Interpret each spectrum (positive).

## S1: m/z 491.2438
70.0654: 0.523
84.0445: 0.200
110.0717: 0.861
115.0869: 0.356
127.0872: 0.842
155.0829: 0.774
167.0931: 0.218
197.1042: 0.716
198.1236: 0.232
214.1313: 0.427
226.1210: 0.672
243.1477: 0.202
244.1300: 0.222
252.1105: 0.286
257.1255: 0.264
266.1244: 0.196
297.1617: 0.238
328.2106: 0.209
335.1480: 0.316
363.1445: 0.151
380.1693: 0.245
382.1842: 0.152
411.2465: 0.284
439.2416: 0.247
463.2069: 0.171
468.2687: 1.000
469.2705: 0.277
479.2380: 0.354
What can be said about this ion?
Fragments with one fitting formula: 115.0869 C5H11N2O+, 84.0445 C4H6NO+, 70.0654 C4H8N+. Observed at 67 s.

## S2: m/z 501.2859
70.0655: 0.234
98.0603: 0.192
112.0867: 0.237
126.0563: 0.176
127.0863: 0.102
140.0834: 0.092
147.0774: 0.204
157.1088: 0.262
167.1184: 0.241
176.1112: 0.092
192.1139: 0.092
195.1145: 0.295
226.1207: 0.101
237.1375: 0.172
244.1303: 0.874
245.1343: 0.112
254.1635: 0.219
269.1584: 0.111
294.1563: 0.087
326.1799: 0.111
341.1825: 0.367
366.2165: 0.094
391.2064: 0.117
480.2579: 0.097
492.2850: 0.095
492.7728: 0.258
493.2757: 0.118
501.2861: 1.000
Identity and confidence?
Fragments with one fitting formula: 126.0563 C6H8NO2+, 112.0867 C5H10N3+, 70.0655 C4H8N+. Observed at 78 s.

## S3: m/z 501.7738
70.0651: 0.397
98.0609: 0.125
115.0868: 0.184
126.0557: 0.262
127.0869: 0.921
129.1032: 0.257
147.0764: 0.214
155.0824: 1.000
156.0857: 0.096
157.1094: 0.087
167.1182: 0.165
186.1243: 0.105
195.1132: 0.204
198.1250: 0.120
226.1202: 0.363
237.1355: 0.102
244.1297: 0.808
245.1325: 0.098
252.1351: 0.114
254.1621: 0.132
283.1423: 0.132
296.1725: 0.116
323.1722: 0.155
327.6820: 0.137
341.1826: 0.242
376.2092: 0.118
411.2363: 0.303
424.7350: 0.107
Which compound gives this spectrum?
Fragments with one fitting formula: 147.0764 C5H11N2O3+, 115.0868 C5H11N2O+, 98.0609 C5H8NO+, 70.0651 C4H8N+. Observed at 84 s.

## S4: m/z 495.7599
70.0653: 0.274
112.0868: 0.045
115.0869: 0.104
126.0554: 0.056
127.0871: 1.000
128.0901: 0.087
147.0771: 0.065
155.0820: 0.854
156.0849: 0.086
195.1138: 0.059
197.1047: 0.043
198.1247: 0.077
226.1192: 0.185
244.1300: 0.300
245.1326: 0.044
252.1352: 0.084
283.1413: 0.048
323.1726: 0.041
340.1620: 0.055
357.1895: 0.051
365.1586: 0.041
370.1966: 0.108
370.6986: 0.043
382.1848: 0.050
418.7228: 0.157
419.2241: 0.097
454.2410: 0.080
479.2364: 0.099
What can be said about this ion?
Fragments with one fitting formula: 115.0869 C5H11N2O+, 70.0653 C4H8N+. Observed at 58 s.

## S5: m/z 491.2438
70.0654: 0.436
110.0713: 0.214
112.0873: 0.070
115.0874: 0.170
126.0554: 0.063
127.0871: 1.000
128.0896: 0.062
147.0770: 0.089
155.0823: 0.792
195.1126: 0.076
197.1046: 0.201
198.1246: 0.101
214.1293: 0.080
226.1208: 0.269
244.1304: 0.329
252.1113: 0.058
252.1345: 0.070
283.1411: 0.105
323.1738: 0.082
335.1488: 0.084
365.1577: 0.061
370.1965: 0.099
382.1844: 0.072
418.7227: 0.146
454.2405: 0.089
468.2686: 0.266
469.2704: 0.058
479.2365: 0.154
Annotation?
Fragments with one fitting formula: 115.0874 C5H11N2O+, 70.0654 C4H8N+. Observed at 64 s.

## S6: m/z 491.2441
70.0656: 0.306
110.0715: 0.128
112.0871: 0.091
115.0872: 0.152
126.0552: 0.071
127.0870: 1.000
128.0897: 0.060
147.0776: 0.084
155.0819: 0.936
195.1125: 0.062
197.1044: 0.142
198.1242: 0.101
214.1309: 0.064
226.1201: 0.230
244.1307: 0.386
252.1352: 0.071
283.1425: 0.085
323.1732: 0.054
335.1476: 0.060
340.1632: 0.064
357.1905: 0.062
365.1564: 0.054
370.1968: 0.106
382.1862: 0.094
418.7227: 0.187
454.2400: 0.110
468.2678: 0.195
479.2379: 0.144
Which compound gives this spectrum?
Fragments with one fitting formula: 115.0872 C5H11N2O+, 70.0656 C4H8N+. Observed at 63 s.

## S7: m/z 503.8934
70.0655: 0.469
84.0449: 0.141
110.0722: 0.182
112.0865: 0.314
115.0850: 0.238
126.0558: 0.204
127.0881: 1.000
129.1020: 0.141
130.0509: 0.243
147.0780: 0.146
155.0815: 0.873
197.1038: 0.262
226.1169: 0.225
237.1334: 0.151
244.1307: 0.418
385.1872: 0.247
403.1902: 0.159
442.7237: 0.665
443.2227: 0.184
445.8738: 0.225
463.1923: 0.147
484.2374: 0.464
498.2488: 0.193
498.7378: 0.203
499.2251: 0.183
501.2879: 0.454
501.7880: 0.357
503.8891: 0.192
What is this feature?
Fragments with one fitting formula: 130.0509 C5H8NO3+, 127.0881 C6H11N2O+, 84.0449 C4H6NO+, 70.0655 C4H8N+. Observed at 72 s.

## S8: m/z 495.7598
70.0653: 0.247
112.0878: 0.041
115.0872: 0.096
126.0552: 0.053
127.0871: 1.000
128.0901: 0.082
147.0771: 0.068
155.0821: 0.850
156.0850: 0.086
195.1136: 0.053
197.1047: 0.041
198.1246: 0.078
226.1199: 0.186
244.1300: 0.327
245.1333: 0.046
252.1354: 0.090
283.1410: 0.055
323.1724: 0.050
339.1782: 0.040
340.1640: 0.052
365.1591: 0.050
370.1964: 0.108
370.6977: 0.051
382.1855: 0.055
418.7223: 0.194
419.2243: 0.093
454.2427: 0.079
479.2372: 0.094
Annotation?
Fragments with one fitting formula: 115.0872 C5H11N2O+, 70.0653 C4H8N+. Observed at 56 s.

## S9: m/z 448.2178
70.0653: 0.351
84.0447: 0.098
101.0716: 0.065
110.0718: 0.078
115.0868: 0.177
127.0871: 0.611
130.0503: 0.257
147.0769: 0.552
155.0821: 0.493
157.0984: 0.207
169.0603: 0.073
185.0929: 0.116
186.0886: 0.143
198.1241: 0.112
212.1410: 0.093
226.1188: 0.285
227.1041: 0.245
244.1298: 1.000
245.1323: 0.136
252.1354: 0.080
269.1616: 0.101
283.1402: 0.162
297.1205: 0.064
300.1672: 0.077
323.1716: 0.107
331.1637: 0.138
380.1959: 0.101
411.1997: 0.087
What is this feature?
Fragments with one fitting formula: 130.0503 C5H8NO3+, 115.0868 C5H11N2O+, 101.0716 C4H9N2O+, 84.0447 C4H6NO+, 70.0653 C4H8N+. Observed at 59 s.

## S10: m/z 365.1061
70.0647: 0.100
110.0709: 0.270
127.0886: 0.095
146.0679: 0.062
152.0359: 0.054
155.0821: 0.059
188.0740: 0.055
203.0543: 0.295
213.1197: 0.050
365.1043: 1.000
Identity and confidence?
Mass differences fit C6H10O5 to 203.0543. Fragments with one fitting formula: 70.0647 C4H8N+. Observed at 80 s.

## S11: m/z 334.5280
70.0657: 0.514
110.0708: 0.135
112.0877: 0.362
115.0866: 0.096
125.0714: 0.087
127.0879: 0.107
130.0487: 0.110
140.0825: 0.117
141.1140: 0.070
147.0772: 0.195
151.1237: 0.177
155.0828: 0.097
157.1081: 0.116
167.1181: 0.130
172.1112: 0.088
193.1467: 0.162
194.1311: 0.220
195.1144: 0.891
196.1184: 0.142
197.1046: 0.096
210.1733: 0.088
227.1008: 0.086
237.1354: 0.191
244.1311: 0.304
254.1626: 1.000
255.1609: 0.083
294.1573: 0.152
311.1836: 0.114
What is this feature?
Fragments with one fitting formula: 127.0879 C6H11N2O+, 115.0866 C5H11N2O+, 70.0657 C4H8N+. Observed at 77 s.

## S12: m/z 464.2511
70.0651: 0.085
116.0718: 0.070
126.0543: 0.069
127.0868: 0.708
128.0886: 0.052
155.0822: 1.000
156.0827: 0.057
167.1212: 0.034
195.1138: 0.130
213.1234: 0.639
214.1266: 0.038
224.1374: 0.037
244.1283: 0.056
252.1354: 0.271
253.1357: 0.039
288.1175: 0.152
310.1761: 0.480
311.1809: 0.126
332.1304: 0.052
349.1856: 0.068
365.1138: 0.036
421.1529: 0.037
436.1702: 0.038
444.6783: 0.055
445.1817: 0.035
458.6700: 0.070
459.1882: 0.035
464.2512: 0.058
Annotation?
Main product ions: 310.1761 C15H24N3O4+, 213.1234 C10H17N2O3+, 127.0868 C6H11N2O+. [M+H]+ of C22H33N5O6; probably NCC(=O)N1CCCC1C(=O)N1CCCC1C(=O)N1CCCC1C(=O)N1CCCC1C(=O)O or a near isomer. Observed at 83 s.
Possible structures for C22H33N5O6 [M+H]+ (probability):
NCC(=O)N1CCCC1C(=O)N1CCCC1C(=O)N1CCCC1C(=O)N1CCCC1C(=O)O, p=0.72
something else, p=0.28

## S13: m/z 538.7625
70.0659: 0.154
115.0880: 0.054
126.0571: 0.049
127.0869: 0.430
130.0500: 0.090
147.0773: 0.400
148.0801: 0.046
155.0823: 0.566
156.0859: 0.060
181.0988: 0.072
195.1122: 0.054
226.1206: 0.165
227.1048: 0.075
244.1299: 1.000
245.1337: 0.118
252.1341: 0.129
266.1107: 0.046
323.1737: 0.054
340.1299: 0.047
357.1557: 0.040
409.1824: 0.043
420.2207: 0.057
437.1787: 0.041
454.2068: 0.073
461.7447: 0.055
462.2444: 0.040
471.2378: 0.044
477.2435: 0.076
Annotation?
Fragments with one fitting formula: 130.0500 C5H8NO3+, 115.0880 C5H11N2O+, 70.0659 C4H8N+. Observed at 79 s.

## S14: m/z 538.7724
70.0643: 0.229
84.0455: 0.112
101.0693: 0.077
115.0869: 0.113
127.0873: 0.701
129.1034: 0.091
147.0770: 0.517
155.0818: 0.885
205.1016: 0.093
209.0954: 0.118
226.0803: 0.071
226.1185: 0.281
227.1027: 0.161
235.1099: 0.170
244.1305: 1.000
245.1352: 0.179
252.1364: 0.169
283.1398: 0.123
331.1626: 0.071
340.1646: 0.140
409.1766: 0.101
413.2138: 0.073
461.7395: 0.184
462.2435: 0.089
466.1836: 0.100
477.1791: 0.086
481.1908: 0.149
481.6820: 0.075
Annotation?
Fragments with one fitting formula: 129.1034 C6H13N2O+, 115.0869 C5H11N2O+, 84.0455 C4H6NO+, 70.0643 C4H8N+. Observed at 71 s.

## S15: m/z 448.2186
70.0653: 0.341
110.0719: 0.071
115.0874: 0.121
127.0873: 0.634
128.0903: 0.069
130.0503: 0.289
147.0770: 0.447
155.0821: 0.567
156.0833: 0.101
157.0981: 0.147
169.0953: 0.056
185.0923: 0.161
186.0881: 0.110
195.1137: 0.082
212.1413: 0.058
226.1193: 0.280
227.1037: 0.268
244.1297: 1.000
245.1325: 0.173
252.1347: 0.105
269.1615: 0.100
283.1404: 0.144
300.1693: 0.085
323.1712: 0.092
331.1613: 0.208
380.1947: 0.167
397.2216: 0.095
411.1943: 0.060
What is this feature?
Fragments with one fitting formula: 130.0503 C5H8NO3+, 115.0874 C5H11N2O+, 70.0653 C4H8N+. Observed at 58 s.

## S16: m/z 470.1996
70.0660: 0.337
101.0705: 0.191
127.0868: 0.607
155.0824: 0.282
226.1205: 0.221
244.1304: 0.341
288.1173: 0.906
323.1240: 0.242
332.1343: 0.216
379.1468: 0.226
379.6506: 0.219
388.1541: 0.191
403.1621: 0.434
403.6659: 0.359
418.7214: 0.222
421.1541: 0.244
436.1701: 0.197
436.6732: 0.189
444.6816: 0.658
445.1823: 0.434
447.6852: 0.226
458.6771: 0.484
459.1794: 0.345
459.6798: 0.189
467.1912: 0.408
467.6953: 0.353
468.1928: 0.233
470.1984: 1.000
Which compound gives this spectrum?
Fragments with one fitting formula: 101.0705 C4H9N2O+, 70.0660 C4H8N+. Observed at 64 s.

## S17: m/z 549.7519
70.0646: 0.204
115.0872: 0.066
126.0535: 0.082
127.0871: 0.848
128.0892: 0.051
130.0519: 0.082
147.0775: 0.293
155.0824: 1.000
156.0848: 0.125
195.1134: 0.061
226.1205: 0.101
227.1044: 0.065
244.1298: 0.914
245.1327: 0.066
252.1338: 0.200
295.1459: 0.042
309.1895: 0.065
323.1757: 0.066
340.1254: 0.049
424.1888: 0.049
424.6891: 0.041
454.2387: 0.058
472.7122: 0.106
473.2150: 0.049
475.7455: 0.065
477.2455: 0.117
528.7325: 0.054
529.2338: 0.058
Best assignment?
Fragments with one fitting formula: 115.0872 C5H11N2O+, 70.0646 C4H8N+. Observed at 85 s.

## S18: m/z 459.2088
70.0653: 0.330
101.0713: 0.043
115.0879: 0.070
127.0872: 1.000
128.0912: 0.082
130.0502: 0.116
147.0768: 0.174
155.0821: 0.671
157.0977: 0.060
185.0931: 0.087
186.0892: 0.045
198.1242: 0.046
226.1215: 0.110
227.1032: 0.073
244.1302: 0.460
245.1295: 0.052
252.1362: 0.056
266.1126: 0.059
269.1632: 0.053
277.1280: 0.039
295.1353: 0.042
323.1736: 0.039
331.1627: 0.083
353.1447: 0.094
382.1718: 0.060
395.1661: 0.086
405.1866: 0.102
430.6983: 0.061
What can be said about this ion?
Fragments with one fitting formula: 147.0768 C5H11N2O3+, 130.0502 C5H8NO3+, 115.0879 C5H11N2O+, 70.0653 C4H8N+. Observed at 61 s.

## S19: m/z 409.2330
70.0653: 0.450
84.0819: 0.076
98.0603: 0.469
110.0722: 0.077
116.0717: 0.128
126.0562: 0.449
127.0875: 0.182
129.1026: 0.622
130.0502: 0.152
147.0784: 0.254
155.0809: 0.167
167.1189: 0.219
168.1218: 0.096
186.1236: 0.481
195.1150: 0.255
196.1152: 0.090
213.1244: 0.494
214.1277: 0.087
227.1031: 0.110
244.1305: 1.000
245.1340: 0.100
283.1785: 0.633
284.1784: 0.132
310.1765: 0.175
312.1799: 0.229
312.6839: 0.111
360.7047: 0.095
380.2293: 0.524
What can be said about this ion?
Fragments with one fitting formula: 130.0502 C5H8NO3+, 126.0562 C6H8NO2+, 116.0717 C5H10NO2+, 84.0819 C5H10N+, 70.0653 C4H8N+. Observed at 68 s.

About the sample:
Sample origin: Homo sapiens
MS platform: maXis
Extract: methanol
Material: saliva
Method: Vials
Time: time point 8
Data set: SEED - Saliva Metabolomics
Accession: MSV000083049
